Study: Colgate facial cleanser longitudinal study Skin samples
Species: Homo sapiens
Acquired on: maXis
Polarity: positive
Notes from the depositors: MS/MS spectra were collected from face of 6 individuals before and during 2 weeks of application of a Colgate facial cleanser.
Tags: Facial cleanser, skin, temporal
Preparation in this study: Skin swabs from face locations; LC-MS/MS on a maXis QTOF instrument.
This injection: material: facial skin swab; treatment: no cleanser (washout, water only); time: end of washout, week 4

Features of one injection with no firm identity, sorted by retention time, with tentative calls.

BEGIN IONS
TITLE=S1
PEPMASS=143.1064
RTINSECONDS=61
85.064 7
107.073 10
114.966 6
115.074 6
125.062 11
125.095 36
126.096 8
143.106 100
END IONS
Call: Losses from the precursor: C2H4 to 115.074. The ion is C8H15O2+. A better scan would help confirm this.

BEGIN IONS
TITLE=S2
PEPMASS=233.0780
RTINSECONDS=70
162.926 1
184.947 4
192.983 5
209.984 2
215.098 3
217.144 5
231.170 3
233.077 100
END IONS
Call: Best ion formula, uncertain: C11H14NaO4+. A better scan would help confirm this.

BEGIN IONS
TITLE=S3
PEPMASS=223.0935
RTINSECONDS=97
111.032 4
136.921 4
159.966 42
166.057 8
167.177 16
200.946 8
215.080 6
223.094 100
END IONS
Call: Best ion formula, uncertain: C10H16NaO4+. A better scan would help confirm this.

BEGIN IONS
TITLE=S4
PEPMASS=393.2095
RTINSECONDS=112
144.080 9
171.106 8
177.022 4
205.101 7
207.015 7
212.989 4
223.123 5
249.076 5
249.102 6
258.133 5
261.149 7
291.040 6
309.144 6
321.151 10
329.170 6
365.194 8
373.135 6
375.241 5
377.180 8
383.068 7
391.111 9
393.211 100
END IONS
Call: The ion is C16H34NaO9+. This ion alone may not settle the call.

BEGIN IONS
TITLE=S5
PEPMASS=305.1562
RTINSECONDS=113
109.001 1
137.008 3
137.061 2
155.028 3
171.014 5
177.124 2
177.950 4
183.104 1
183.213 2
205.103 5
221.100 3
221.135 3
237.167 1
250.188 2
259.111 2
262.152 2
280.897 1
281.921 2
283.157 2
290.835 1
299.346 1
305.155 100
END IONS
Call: Best ion formula, uncertain: C12H26NaO7+. This ion alone may not settle the call.

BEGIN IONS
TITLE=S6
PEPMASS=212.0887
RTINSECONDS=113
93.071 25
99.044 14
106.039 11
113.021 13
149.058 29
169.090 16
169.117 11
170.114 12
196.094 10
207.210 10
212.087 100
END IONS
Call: Best ion formula, uncertain: C8H15NNaO4+. A better scan would help confirm this.

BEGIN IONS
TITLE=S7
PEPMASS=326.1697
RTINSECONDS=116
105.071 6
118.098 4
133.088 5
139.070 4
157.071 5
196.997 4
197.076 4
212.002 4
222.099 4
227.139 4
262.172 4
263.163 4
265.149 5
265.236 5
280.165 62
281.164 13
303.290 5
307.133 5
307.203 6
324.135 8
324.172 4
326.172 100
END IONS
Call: Losses from the precursor: CH2O2 to 280.165. Ion C15H24N3O5+, likely [M+H]+ of C15H23N3O5; structure open. Class: Carboxylic acids and derivatives. A better scan would help confirm this.
Ranked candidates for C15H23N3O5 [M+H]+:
- 14% O=C(O)CCCCCCCC(=O)NC(Cc1cnc[nH]1)C(=O)O (in silico)
- 86% none of these

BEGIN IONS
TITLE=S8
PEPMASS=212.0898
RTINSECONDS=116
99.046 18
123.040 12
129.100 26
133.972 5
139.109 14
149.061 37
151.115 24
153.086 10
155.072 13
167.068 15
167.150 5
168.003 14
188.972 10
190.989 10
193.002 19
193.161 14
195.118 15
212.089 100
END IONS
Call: Losses from the precursor: CH3NO to 167.068. Best ion formula, uncertain: C8H15NNaO4+. A better scan would help confirm this. Much of the strong signal is not assigned to this ion.

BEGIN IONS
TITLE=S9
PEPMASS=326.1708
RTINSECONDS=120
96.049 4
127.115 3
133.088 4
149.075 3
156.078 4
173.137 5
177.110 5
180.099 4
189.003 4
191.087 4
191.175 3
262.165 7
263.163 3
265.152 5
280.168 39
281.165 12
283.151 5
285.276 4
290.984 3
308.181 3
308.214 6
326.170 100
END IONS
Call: Best ion formula, uncertain: C15H24N3O5+. A better scan would help confirm this.

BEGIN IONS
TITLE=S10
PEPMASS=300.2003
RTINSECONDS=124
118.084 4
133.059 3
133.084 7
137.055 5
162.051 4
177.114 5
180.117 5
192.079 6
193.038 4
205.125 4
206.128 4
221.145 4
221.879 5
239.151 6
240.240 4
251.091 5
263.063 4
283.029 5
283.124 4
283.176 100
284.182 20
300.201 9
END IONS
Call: Best ion formula, uncertain: C12H30NO7+. This ion alone may not settle the call.

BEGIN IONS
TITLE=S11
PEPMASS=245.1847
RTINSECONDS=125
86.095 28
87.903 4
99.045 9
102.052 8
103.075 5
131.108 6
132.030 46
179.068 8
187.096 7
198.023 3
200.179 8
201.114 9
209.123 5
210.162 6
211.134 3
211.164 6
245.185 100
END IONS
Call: The ion is C12H25N2O3+. A better scan would help confirm this.

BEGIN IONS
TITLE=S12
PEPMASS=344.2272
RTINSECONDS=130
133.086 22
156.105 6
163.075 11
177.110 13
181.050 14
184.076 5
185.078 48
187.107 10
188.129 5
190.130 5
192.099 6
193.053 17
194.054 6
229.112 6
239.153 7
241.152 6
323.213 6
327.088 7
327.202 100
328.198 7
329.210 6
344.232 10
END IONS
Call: Losses from the precursor: NH3 to 327.202. Tentatively heptaethylene glycol, OCCOCCOCCOCCOCCOCCOCCO (C14H30O8, [M+NH4]+). A better scan would help confirm this.
Ranked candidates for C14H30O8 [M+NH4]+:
- 57% heptaethylene glycol, OCCOCCOCCOCCOCCOCCOCCO
- 43% none of these

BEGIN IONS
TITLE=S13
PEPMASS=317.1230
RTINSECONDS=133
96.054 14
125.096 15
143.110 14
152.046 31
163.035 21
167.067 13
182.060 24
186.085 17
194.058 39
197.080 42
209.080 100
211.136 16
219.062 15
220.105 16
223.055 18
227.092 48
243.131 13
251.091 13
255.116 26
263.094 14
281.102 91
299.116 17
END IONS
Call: Losses from the precursor: 2 H2O to 281.102. Peaks explained: 281.102 C14H17O6+, 251.091 C13H15O5+, 227.092 C11H15O5+, 209.080 C11H13O4+, 197.080 C10H13O4+, 125.096 C8H13O+. Ion C14H21O8+, likely [M+H]+ of C14H20O8; structure open.

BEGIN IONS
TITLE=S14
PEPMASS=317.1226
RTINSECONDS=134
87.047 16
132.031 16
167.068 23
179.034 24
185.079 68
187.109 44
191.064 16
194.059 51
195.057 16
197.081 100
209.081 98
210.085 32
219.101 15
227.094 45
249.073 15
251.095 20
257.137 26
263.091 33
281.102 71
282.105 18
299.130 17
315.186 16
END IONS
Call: Losses from the precursor: 2 H2O to 281.102, 3 H2O to 263.091, C5H8O4 to 185.079.

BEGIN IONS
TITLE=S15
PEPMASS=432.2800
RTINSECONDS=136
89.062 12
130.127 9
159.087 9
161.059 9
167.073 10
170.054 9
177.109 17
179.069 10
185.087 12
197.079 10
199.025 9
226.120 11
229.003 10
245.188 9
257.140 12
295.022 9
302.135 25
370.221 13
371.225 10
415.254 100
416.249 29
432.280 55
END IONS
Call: Losses from the precursor: NH3 to 415.254. Best ion formula, uncertain: C18H42NO10+. This ion alone may not settle the call.
